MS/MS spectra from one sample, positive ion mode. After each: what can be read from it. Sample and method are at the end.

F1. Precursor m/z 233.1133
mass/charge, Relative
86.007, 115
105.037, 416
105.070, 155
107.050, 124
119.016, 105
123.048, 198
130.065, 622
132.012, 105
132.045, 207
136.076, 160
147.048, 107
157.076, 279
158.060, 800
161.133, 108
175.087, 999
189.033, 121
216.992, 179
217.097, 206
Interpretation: Ion formula C9H17N2O5+; adduct and structure open. This scan alone may not settle the call. Some main peaks are unassigned, so the spectrum may be mixed. RT = 4.5 min

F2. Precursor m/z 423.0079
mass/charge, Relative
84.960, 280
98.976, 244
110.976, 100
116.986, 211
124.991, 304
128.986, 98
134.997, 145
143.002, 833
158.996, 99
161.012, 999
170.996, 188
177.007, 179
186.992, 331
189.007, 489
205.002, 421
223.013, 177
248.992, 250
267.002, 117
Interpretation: Reads as metal adduct ion. Estimated probability 0.62. RT = 4.4 min

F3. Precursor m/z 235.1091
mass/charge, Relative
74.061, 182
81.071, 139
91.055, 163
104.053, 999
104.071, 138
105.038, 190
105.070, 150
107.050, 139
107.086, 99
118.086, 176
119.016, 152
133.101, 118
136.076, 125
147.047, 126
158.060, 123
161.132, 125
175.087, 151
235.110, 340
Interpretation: Precursor loses C2H4O2 to 175.087. Fragments with one fitting formula: 136.076 C8H10NO+, 133.101 C10H13+, 107.086 C8H11+, 107.050 C7H7O+, 105.070 C8H9+, 91.055 C7H7+, 81.071 C6H9+, 74.061 C3H8NO+. Often a marker: 91.055 (benzyl or tropylium); isomers are possible. No formula scored well. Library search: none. RT = 4.7 min

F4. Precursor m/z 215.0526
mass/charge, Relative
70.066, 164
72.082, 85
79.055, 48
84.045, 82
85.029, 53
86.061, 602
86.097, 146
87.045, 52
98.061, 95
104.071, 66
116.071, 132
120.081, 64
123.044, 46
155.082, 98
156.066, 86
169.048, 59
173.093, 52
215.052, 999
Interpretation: Fragments with one fitting formula: 87.045 C4H7O2+, 84.045 C4H6NO+. No formula scored well. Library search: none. RT = 4.7 min

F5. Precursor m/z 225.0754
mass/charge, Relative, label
81.070, 46, C6H9+
84.045, 68, 
86.097, 99, 
87.045, 163, C4H7O2+
91.055, 48, C7H7+
95.050, 44, C6H7O+
95.086, 45, C7H11+
105.070, 49, C8H9+
109.065, 56, C7H9O+
111.045, 45, C6H7O2+
120.996, 42, 
149.060, 54, C9H9O2+ (C2H4O3 lost)
161.060, 88, C10H9O2+ (CH2O2 + H2O lost)
177.055, 999, C10H9O3+ (CH4O2 lost)
179.070, 260, C10H11O3+ (CH2O2 lost)
189.054, 313, C11H9O3+ (2 H2O lost)
207.065, 112, C11H11O4+ (H2O lost)
225.073, 155, 
Interpretation: Likely formula C11H12O5 ([M+H]+, ion C11H13O5+). Estimated probability 0.84. RT = 4.7 min

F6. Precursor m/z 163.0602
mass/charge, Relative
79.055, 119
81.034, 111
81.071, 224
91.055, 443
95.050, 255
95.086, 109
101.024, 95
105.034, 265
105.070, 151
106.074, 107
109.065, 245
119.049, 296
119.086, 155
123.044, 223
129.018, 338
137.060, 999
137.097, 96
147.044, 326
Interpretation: Best ion formula, uncertain: C6H11O5+. This scan alone may not settle the call. Some main peaks are unassigned, so the spectrum may be mixed. RT = 4.5 min

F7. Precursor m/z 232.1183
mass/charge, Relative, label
86.097, 631, C5H12N+
87.045, 95, C4H7O2+
91.055, 89, C7H7+
102.055, 269, C4H8NO2+
104.071, 999, C4H10NO2+
105.037, 75, 
107.050, 134, C7H7O+
111.056, 79, 
114.055, 75, C5H8NO2+
120.066, 146, C4H10NO3+
130.050, 249, C5H8NO3+
131.053, 76, 
134.061, 181, C8H8NO+ (C2H10O4 lost)
145.065, 99, 
162.091, 384, 
187.148, 69, 
205.098, 148, 
209.937, 126, 
Interpretation: Likely formula C10H17NO5 ([M+H]+, ion C10H18NO5+). This scan alone may not settle the call. Estimated probability 0.76. RT = 4.7 min

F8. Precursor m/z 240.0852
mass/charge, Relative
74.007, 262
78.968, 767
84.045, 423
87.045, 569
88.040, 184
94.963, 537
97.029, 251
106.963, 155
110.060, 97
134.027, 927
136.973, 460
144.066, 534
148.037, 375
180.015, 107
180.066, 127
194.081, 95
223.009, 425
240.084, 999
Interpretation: Precursor loses CH2O2 to 194.081, C2H4O2 to 180.066. Fragments with one fitting formula: 144.066 C6H10NO3+, 110.060 C6H8NO+, 97.029 C5H5O2+, 88.040 C3H6NO2+, 87.045 C4H7O2+, 84.045 C4H6NO+. Often a marker: 84.045 (glutamate or glutamine fragment); isomers are possible. No formula scored well. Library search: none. RT = 4.7 min

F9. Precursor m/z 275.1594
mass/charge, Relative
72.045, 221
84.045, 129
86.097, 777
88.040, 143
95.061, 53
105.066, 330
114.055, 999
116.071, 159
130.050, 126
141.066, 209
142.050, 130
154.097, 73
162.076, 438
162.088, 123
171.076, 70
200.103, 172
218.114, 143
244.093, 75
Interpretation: Fragments with one fitting formula: 171.076 C7H11N2O3+, 154.097 C7H12N3O+, 142.050 C6H8NO3+, 141.066 C6H9N2O2+, 130.050 C5H8NO3+, 116.071 C5H10NO2+, 114.055 C5H8NO2+, 105.066 C3H9N2O2+, 95.061 C5H7N2+, 88.040 C3H6NO2+, 86.097 C5H12N+, 84.045 C4H6NO+, 72.045 C3H6NO+. Often a marker: 86.097 (leucine or isoleucine immonium); isomers are possible. No formula scored well. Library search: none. RT = 4.4 min

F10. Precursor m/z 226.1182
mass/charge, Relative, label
70.066, 712, C4H8N+
84.045, 185, C4H6NO+
136.037, 58, 
181.097, 512, C9H13N2O2+ (CH3NO lost)
209.092, 999, C10H13N2O3+ (NH3 lost)
226.121, 53, C10H16N3O3+ (precursor)
Interpretation: Likely formula C10H15N3O3 ([M+H]+, ion C10H16N3O3+). Estimated probability 0.86. RT = 4.6 min.
Structure candidates for C10H15N3O3 [M+H]+, most likely first: 20% NC(=O)CCC1NC(=O)C2CCCN2C1=O (in silico); 4% NC(=O)C1CCC(=O)N2CCCC2C(=O)N1; 3% NC(=O)C1CCCN1C(=O)C1CCC(=O)N1; 73% none of these

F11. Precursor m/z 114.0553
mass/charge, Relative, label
71.033, 44, 
72.045, 999, C3H6NO+ (C2H2O lost)
72.081, 474, 
86.061, 233, C4H8NO+ (CO lost)
91.058, 65, 
96.017, 150, 
96.053, 51, 
97.012, 52, 
114.055, 485, C5H8NO2+ (precursor)
Interpretation: Likely formula C5H7NO2 ([M+H]+, ion C5H8NO2+). Estimated probability 0.84. RT = 4.8 min

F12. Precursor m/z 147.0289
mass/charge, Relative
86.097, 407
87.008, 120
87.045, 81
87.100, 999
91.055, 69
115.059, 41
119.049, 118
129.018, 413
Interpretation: Precursor loses H2O to 129.018, C2H4O2 to 87.008. Fragments with one fitting formula: 129.018 C5H5O4+, 87.045 C4H7O2+, 87.008 C3H3O3+. No formula scored well. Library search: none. RT = 4.6 min

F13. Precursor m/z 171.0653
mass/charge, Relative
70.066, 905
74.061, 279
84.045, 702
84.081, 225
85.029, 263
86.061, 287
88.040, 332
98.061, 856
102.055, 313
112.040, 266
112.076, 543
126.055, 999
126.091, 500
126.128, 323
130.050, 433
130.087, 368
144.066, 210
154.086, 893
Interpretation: Fragments with one fitting formula: 130.050 C5H8NO3+, 126.055 C6H8NO2+, 112.040 C5H6NO2+, 102.055 C4H8NO2+, 98.061 C5H8NO+, 85.029 C4H5O2+. No formula scored well. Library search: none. RT = 4.6 min

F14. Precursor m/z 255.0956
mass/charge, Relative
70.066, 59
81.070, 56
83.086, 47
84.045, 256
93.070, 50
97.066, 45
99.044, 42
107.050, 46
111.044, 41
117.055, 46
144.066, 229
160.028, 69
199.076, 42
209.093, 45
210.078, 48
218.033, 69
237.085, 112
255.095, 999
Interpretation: Precursor loses H2O to 237.085. Fragments with one fitting formula: 144.066 C6H10NO3+, 117.055 C5H9O3+, 111.044 C6H7O2+, 99.044 C5H7O2+, 84.045 C4H6NO+. Often a marker: 84.045 (glutamate or glutamine fragment); isomers are possible. No formula scored well. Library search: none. RT = 4.5 min

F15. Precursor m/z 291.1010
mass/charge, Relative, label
72.081, 207, C4H10N+
84.045, 548, C4H6NO+
87.045, 273, C4H7O2+
88.040, 201, C3H6NO2+
97.029, 166, C5H5O2+
98.061, 207, C5H8NO+
99.045, 159, C5H7O2+
101.060, 999, C5H9O2+
117.055, 141, C5H9O3+
132.066, 143, C5H10NO3+
144.066, 322, C6H10NO3+
145.069, 147, 
182.082, 131, C9H12NO3+
186.077, 154, C8H12NO4+
204.087, 395, C8H14NO5+ (C3H5NS lost)
218.103, 448, C9H16NO5+ (C2H3NS lost)
228.106, 679, 
232.118, 226, C10H18NO5+ (CHNS lost)
Interpretation: Best ion formula, uncertain: C11H19N2O5S+. Estimated probability 0.65. RT = 4.6 min

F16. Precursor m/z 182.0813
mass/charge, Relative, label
70.066, 96, C4H8N+
83.086, 115, C6H11+ (C3HNO3 lost)
86.061, 144, C4H8NO+ (C5H4O2 lost)
86.097, 101, 
96.045, 297, C5H6NO+ (C4H6O2 lost)
97.029, 246, C5H5O2+ (C4H7NO lost)
110.061, 148, C6H8NO+ (C3H4O2 lost)
124.040, 192, C6H6NO2+ (C3H6O lost)
124.076, 139, C7H10NO+ (C2H2O2 lost)
125.024, 999, C6H5O3+ (C3H7N lost)
126.055, 420, C6H8NO2+ (C3H4O lost)
138.055, 333, C7H8NO2+ (C2H4O lost)
138.091, 141, C8H12NO+ (CO2 lost)
142.123, 198, 
156.066, 95, C7H10NO3+ (C2H2 lost)
156.102, 87, 
166.050, 360, C8H8NO3+ (CH4 lost)
166.086, 163, 
Interpretation: Best ion formula, uncertain: C9H12NO3+. Estimated probability 0.79. RT = 4.5 min

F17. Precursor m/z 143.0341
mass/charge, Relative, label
79.018, 58, C5H3O+ (CH2O2 + H2O lost)
79.055, 69, 
83.013, 265, C4H3O2+ (C2H4O2 lost)
83.050, 143, 
87.008, 47, C3H3O3+ (C3H4O lost)
97.012, 47, 
97.029, 240, C5H5O2+ (CH2O2 lost)
97.065, 153, 
97.076, 131, 
98.060, 45, 
101.024, 288, C4H5O3+ (C2H2O lost)
107.050, 81, 
111.044, 149, 
115.039, 51, C5H7O3+ (CO lost)
119.034, 639, 
125.024, 398, C6H5O3+ (H2O lost)
125.060, 107, 
143.034, 999, C6H7O4+ (precursor)
Interpretation: Ion formula C6H7O4+; adduct and structure open. Estimated probability 0.99. RT = 4.6 min

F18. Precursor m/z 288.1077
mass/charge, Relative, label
72.081, 101, C4H10N+
84.045, 141, C4H6NO+
85.048, 70, 
86.097, 71, C5H12N+
97.029, 209, C5H5O2+
98.032, 105, 
105.070, 234, C8H9+
127.039, 999, C6H7O3+
128.071, 82, C6H10NO2+
129.074, 68, 
140.017, 288, 
144.066, 206, C6H10NO3+
145.069, 167, 
186.023, 102, 
186.168, 70, 
193.069, 71, 
243.043, 163, 
253.090, 159, 
Interpretation: Likely formula C12H17NO7 ([M+H]+, ion C12H18NO7+). Estimated probability 0.81. RT = 4.6 min

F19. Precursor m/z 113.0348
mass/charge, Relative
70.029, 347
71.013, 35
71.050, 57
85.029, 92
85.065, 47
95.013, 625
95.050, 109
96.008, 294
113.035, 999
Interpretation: Likely formula C4H4N2O2 ([M+H]+, ion C4H5N2O2+). RT = 4.7 min

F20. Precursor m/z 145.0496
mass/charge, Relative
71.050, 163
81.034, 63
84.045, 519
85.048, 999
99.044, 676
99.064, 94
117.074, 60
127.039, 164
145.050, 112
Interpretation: Ion formula C6H9O4+; adduct and structure open. RT = 4.6 min

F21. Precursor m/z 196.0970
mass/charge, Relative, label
70.066, 394, C4H8N+
72.081, 313, C4H10N+
83.086, 803, C6H11+
86.061, 335, C4H8NO+
91.055, 222, C7H7+
97.102, 345, C7H13+ (C3HNO3 lost)
124.040, 650, C6H6NO2+ (C4H8O lost)
124.076, 238, C7H10NO+ (C3H4O2 lost)
126.055, 195, C6H8NO2+ (C4H6O lost)
136.076, 422, C8H10NO+ (C2H4O2 lost)
138.055, 515, C7H8NO2+ (C3H6O lost)
138.082, 294, 
139.065, 398, 
152.071, 529, C8H10NO2+ (C2H4O lost)
152.107, 339, C9H14NO+ (CO2 lost)
156.175, 999, 
170.045, 554, 
170.137, 193, 
Interpretation: Likely formula C10H13NO3 ([M+H]+, ion C10H14NO3+). Estimated probability 0.77. RT = 4.6 min

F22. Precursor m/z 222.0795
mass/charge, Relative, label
70.066, 121, C4H8N+
86.061, 235, C4H8NO+
101.024, 76, C4H5O3+
112.076, 221, C6H10NO+
114.066, 80, 
121.065, 161, C8H9O+
121.084, 64, 
126.025, 85, 
132.081, 114, 
136.075, 63, C8H10NO+ (H6O3S lost)
143.034, 334, C6H7O4+ (C2H9NS lost)
150.091, 77, 
158.081, 462, C7H12NO3+ (CH4OS lost)
164.071, 103, 
178.072, 999, 
195.077, 65, 
201.006, 76, 
206.082, 74, 
Interpretation: Best ion formula, uncertain: C8H16NO4S+. Estimated probability 0.65. RT = 4.6 min

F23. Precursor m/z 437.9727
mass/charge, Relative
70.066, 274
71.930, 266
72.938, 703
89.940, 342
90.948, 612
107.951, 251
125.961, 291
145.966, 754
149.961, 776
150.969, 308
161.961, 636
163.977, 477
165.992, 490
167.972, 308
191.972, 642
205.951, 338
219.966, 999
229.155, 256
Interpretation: Reads as inorganic or metal-containing ion. Estimated probability 0.80. RT = 4.5 min

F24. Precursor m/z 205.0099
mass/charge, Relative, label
72.045, 16, C3H6NO+
74.007, 17, C2H4NS+
76.022, 57, C2H6NS+
85.040, 24, C3H5N2O+
86.006, 154, C3H4NS+
96.045, 38, C5H6NO+
105.978, 327, C2H4NS2+ (C4H5NO2 lost)
113.035, 91, C4H5N2O2+ (C2H4S2 lost)
113.071, 113, C5H9N2O+ (COS2 lost)
114.001, 33, C4H4NOS+ (C2H5NOS lost)
131.027, 56, C4H7N2OS+ (C2H2OS lost)
131.994, 234, C4H6NS2+ (C2H3NO2 lost)
149.020, 233, C4H9N2S2+ (C2O2 lost)
159.022, 210, C5H7N2O2S+ (CH2S lost)
159.988, 36, C5H6NOS2+ (CH3NO lost)
162.079, 98, 
177.015, 66, C5H9N2OS2+ (CO lost)
205.010, 999, C6H9N2O2S2+ (precursor)
Interpretation: [M+H]+ of C6H8N2O2S2; a weak lead is 3,4-dithia-7,9-diazabicyclo[4.2.2]decane-8,10-dione, O=C1NC2CSSCC1NC2=O or something close to it. Estimated probability 0.52. RT = 4.5 min.
Structure candidates for C6H8N2O2S2 [M+H]+, most likely first: 52% 3,4-dithia-7,9-diazabicyclo[4.2.2]decane-8,10-dione, O=C1NC2CSSCC1NC2=O; 48% none of these

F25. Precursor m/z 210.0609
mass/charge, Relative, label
70.066, 186, 
71.069, 76, 
81.034, 193, C5H5O+
84.045, 68, 
88.076, 129, 
111.008, 77, C5H3O3+ (CH9NO4 lost)
123.011, 135, 
129.018, 999, C5H5O4+ (CH7NO3 lost)
139.003, 309, 
147.029, 328, C5H7O5+ (CH5NO2 lost)
151.075, 122, 
157.013, 376, C6H5O5+ (2 H2O + NH3 lost)
164.107, 108, 
175.023, 43, 
182.100, 102, 
192.101, 54, 
Interpretation: Likely Citric acid, O=C(O)CC(O)(CC(=O)O)C(=O)O (C6H8O7, [M+NH4]+). Likely class: Carboxylic acids and derivatives. Estimated probability 0.86. RT = 4.5 min.
Structure candidates for C6H8O7 [M+NH4]+, most likely first: 86% Citric acid, O=C(O)CC(O)(CC(=O)O)C(=O)O; 14% none of these

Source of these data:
Organism listed for the study: Streptomyces
Instrument: Q Exactive
Extract: methanol
Genotype: wild type
Data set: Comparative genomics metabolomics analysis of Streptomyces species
